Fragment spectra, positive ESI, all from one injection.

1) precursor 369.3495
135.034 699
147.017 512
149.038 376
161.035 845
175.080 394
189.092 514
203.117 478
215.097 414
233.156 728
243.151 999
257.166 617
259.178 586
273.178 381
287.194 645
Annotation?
The ion is C27H45+. A better scan would help confirm this. Some main peaks are unassigned, so the spectrum may be mixed. Eluted at 1657 s.

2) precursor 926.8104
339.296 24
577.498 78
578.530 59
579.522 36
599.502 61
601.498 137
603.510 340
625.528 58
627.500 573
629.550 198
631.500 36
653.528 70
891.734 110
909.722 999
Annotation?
The ion is C59H108NO6+. A better scan would help confirm this. Some main peaks are unassigned, so the spectrum may be mixed. Eluted at 1655 s.

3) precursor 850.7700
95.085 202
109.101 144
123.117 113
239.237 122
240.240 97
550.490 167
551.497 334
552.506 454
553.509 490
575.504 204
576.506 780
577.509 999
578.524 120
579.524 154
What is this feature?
Best ion formula, uncertain: C53H102NO6+. The selected precursor is its M+2 isotope peak. Eluted at 1655 s.

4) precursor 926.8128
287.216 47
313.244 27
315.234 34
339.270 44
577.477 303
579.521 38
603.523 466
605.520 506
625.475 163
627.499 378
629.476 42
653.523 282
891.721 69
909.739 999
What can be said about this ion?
The ion is C59H108NO6+. Some main peaks are unassigned, so the spectrum may be mixed. Eluted at 1665 s.

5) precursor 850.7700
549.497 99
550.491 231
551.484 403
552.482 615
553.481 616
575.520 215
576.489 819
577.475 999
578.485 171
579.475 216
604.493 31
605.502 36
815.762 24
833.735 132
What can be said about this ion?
Best ion formula, uncertain: C53H102NO6+. The selected precursor is its M+2 isotope peak. Eluted at 1655 s.

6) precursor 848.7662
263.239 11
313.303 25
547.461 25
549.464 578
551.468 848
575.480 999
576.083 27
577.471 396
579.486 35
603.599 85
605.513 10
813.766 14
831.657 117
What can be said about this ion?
Best ion formula, uncertain: C53H102NO6+. A better scan would help confirm this. Some main peaks are unassigned, so the spectrum may be mixed. Eluted at 1663 s.

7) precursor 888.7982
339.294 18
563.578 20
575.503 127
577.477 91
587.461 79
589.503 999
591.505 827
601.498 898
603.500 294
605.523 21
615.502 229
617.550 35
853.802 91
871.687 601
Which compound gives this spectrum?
The ion is C56H106NO6+. Some main peaks are unassigned, so the spectrum may be mixed. Eluted at 1667 s.

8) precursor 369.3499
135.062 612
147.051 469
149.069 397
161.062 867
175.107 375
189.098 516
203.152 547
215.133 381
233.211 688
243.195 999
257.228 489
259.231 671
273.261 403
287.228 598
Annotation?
Best ion formula, uncertain: C27H45+. A better scan would help confirm this. Some main peaks are unassigned, so the spectrum may be mixed. Eluted at 1667 s.

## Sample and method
MS platform: LTQ Velos ETD
Study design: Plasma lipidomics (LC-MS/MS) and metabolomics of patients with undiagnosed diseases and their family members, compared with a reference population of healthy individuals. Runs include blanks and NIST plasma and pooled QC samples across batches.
Run type: pooled QC
Method: LC-MS/MS lipidomics, positive mode
Data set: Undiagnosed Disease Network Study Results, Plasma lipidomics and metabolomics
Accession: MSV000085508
